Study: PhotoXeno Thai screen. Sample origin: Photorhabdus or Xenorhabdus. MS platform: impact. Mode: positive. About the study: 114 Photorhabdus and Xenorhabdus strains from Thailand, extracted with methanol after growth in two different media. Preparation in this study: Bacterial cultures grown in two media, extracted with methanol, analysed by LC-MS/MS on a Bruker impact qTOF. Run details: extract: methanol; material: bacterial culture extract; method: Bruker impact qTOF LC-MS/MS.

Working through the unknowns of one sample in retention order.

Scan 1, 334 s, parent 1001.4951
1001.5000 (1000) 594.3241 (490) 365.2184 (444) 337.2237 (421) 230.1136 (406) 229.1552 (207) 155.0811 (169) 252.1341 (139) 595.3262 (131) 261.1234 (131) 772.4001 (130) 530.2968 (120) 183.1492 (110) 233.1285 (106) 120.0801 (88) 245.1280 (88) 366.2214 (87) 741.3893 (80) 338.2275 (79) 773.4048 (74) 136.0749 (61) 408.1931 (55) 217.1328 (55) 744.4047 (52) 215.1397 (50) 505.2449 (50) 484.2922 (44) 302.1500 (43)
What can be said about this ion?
Fragment formulas: 183.1492 C10H19N2O+, 155.0811 C7H11N2O2+. Tentatively CCC(C)C(NC(=O)C1CCCN1C(=O)CNC(=O)C1CCCN1C(=O)C(Cc1ccccc1)NC(=O)C1CCCN1C(=O)C(N)Cc1ccc(O)cc1)C(=O)N1CCCC1C(=O)NC(CC(N)=O)C(=O)O or a related isomer (C50H68N10O12, [M+H]+). Likely class: Carboxylic acids and derivatives. Confidence 0.51.
Candidates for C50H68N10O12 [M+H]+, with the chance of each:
  CCC(C)C(NC(=O)C1CCCN1C(=O)CNC(=O)C1CCCN1C(=O)C(Cc1ccccc1)NC(=O)C1CCCN1C(=O)C(N)Cc1ccc(O)cc1)C(=O)N1CCCC1C(=O)NC(CC(N)=O)C(=O)O 0.38
  not listed 0.62

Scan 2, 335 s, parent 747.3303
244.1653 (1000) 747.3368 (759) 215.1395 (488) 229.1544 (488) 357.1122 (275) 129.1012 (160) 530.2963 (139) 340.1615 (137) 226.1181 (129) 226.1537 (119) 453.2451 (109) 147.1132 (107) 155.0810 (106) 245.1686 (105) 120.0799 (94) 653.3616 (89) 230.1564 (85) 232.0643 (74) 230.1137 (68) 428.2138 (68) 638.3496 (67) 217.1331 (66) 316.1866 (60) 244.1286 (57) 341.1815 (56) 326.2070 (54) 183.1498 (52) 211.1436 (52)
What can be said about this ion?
No confident match or formula.

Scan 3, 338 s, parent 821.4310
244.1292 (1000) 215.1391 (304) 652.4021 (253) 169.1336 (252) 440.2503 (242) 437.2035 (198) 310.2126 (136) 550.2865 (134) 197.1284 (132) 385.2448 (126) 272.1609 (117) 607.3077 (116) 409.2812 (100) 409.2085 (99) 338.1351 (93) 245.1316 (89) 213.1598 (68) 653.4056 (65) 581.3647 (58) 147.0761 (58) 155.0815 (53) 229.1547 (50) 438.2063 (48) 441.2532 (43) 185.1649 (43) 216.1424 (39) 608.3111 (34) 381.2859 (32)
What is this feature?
Fragments: 215.1391 C10H19N2O3+, 213.1598 C11H21N2O2+, 197.1284 C10H17N2O2+, 169.1336 C9H17N2O+. Ion formula probably C38H61N8O12+. Confidence 0.65.

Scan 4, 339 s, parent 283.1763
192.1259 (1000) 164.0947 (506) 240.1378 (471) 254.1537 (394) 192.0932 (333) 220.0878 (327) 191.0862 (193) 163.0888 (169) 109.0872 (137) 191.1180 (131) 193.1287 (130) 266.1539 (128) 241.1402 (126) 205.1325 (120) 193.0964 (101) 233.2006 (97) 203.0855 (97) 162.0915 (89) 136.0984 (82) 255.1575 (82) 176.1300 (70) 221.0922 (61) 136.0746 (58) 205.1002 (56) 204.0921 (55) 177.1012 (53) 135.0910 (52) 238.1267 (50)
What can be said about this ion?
Candidate ion formulas, none certain: C18H23N2O+ 0.28.

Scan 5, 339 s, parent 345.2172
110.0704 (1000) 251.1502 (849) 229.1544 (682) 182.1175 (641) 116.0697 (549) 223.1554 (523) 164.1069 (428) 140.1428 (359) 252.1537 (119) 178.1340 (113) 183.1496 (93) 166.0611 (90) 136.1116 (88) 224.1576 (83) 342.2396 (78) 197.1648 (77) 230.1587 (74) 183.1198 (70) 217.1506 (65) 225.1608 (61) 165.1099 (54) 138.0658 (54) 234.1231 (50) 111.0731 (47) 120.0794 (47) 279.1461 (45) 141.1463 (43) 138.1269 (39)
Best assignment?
Candidate ion formulas, none certain: C20H29N2O3+ 0.09. Fragments with one fitting formula: 140.1428 C9H18N+, 116.0697 C5H10NO2+.

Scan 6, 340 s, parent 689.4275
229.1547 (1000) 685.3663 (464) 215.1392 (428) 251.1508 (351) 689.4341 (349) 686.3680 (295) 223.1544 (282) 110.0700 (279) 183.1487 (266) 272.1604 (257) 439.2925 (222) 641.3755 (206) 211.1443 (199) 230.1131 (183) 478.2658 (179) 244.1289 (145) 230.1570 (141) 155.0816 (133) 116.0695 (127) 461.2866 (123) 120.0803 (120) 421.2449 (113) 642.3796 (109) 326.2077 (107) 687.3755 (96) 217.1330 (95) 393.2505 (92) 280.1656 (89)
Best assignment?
Assigned ions: 641.3755 C32H49N8O6+, 215.1392 C10H19N2O3+, 183.1487 C10H19N2O+, 110.0700 C5H8N3+. Tentatively CC(C)CC(N)C(=O)NC(Cc1cnc[nH]1)C(=O)NC(CC(C)C)C(=O)N1CCCC1C(=O)NC(CC(C)C)C(=O)N1CCCC1C(=O)O or a related isomer (C34H56N8O7, [M+H]+). Confidence 0.51.

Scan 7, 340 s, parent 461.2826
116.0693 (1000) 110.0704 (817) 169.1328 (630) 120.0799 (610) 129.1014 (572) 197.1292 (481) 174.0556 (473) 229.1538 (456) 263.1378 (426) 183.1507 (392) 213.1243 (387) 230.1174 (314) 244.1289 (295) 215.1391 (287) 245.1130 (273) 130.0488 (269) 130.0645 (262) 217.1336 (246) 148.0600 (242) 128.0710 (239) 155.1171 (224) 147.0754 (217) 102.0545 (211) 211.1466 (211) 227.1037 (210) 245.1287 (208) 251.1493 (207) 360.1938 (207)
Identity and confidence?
Candidate ion formulas, none certain: C22H41N2O8+ 0.13. Fragments with one fitting formula: 116.0693 C5H10NO2+, 102.0545 C4H8NO2+.

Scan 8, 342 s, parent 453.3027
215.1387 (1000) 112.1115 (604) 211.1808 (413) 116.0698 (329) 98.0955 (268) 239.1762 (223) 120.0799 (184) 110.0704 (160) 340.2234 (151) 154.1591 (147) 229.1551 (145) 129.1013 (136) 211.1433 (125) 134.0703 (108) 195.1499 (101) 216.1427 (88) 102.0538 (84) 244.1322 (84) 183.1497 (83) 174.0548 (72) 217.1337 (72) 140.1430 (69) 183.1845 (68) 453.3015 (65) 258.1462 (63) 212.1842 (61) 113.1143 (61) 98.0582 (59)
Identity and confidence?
Ion C23H41N4O5+, likely [M+H]+ of C23H40N4O5; structure open. This scan alone may not settle the call. Confidence 0.71.

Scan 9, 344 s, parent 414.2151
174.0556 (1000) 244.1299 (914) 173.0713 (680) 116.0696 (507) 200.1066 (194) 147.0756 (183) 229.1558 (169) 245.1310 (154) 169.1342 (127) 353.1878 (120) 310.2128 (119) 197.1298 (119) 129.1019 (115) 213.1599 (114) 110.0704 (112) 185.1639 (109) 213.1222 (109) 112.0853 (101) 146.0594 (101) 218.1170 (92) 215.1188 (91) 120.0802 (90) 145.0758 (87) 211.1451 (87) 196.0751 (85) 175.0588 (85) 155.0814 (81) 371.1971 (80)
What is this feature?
Fragments with one fitting formula: 169.1342 C9H17N2O+, 116.0696 C5H10NO2+.

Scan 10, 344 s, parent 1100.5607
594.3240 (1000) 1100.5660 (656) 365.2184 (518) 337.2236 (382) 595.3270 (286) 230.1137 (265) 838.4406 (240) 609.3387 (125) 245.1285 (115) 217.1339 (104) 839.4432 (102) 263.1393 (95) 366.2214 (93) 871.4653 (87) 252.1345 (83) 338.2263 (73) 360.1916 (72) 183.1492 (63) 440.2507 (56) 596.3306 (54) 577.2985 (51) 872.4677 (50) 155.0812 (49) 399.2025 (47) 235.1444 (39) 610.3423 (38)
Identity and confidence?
Assigned ions: 217.1339 C13H17N2O+, 183.1492 C10H19N2O+, 155.0812 C7H11N2O2+. Composition C55H78N11O13+; not identified further. Likely class: Carboxylic acids and derivatives. Confidence 0.98.

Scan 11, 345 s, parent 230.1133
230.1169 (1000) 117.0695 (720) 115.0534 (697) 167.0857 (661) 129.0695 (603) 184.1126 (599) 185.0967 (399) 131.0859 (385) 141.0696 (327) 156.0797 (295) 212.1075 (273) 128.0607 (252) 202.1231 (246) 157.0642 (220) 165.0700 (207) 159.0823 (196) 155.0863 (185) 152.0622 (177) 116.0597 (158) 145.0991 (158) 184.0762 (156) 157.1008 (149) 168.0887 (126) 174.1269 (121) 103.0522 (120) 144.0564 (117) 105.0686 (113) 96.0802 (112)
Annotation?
Candidate ion formulas, none certain: C14H16NO2+ 0.44.

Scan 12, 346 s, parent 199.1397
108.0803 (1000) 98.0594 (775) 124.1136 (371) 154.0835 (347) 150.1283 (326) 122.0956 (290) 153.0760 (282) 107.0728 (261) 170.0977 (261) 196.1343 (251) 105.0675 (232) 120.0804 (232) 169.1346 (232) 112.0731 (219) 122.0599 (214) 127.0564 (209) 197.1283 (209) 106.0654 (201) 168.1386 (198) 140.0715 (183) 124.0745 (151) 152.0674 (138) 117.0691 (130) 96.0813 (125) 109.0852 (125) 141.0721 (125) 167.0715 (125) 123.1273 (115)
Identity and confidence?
Neutral losses: C2H7N to 154.0835.

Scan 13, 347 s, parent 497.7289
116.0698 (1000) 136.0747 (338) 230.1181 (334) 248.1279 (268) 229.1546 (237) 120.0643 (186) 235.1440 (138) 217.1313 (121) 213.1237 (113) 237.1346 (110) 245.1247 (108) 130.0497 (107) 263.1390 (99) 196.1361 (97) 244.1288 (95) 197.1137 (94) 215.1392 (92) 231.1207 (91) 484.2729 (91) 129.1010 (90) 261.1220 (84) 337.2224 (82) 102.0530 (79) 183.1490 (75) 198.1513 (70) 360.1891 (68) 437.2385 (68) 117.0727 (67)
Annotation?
Fragments with one fitting formula: 120.0643 C4H10NO3+, 116.0698 C5H10NO2+, 102.0530 C4H8NO2+.

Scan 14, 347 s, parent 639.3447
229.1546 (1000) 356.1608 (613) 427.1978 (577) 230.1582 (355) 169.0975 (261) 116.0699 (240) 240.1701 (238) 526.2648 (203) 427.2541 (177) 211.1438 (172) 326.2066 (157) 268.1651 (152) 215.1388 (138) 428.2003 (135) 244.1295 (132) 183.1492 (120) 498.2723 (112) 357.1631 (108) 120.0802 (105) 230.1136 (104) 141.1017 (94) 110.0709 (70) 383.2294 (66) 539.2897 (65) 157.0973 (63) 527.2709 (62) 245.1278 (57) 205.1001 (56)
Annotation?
Ion C33H47N6O7+, likely [M+H]+ of C33H46N6O7; structure open. This scan alone may not settle the call. Confidence 0.85.

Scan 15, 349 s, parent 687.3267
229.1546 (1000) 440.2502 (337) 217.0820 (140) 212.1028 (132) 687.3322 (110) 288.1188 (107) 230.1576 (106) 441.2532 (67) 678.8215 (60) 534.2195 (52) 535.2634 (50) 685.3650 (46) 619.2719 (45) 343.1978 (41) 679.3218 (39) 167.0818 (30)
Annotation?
Unknown.

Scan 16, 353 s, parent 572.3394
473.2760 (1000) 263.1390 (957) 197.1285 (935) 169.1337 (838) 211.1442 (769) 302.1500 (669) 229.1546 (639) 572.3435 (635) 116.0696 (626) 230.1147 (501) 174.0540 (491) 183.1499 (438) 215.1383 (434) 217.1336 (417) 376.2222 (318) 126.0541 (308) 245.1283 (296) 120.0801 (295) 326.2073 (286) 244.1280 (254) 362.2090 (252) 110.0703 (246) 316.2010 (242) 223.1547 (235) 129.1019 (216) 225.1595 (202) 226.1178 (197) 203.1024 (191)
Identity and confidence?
Assigned ions: 473.2760 C25H37N4O5+, 197.1285 C10H17N2O2+, 169.1337 C9H17N2O+. Tentatively CC(C)CC(NC(=O)C(Cc1ccccc1)NC(=O)C1CCCN1C(=O)C1CCCN1C(=O)C(N)C(C)C)C(=O)O or a related isomer (C30H45N5O6, [M+H]+). Confidence 0.50.

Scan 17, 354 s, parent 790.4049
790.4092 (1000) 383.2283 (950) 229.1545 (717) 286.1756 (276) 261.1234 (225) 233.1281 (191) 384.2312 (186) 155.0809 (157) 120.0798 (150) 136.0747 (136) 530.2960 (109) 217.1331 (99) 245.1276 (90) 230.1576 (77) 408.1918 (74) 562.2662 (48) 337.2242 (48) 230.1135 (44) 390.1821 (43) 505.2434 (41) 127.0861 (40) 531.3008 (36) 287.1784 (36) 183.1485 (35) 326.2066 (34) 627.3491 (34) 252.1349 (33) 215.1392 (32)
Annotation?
Fragment formulas: 233.1281 C13H17N2O2+, 229.1545 C11H21N2O3+, 155.0809 C7H11N2O2+, 136.0747 C8H10NO+. [M+H]+ of C41H55N7O9; probably CCC(C)C(NC(=O)C1CCCN1C(=O)CNC(=O)C1CCCN1C(=O)C(Cc1ccccc1)NC(=O)C1CCCN1C(=O)C(N)Cc1ccc(O)cc1)C(=O)O or a near isomer. Confidence 0.72.
Candidates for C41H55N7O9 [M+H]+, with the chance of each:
  CCC(C)C(NC(=O)C1CCCN1C(=O)CNC(=O)C1CCCN1C(=O)C(Cc1ccccc1)NC(=O)C1CCCN1C(=O)C(N)Cc1ccc(O)cc1)C(=O)O 0.72
  not listed 0.28

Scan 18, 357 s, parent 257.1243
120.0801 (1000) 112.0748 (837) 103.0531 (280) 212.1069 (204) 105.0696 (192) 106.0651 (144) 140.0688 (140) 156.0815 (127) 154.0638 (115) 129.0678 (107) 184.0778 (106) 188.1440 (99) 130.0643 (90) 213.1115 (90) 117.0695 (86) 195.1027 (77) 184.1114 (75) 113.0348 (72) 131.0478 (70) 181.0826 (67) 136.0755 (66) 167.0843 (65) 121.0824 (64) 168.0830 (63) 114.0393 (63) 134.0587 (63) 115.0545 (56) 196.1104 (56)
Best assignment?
Candidate ion formulas, none certain: C15H17N2O2+ 0.14.

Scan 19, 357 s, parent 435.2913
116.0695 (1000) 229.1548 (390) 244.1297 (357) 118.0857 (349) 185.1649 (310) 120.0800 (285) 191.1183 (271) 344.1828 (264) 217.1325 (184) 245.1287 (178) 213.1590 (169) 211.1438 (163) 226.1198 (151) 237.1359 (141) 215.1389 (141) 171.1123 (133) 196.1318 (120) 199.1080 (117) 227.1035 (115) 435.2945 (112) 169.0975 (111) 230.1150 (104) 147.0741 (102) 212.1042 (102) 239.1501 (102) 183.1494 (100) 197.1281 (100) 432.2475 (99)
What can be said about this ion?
Fragments with one fitting formula: 147.0741 C5H11N2O3+, 118.0857 C5H12NO2+, 116.0695 C5H10NO2+.
